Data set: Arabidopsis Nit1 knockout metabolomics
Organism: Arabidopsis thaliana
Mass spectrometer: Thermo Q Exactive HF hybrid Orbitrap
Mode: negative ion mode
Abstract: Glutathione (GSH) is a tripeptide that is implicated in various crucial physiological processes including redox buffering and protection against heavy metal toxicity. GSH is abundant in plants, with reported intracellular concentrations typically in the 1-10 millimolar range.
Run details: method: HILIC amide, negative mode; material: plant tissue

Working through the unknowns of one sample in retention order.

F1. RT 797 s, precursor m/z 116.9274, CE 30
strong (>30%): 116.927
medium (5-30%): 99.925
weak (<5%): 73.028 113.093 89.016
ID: Reads as inorganic or metal-containing ion. This scan alone may not settle the call. Estimated probability 0.76.

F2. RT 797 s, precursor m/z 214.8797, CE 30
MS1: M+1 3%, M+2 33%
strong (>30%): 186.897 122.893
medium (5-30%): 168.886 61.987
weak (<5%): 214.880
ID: Reads as inorganic or metal-containing ion. Estimated probability 0.80.

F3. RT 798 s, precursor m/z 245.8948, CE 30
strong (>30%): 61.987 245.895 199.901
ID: Reads as inorganic or metal-containing ion. Estimated probability 0.65.
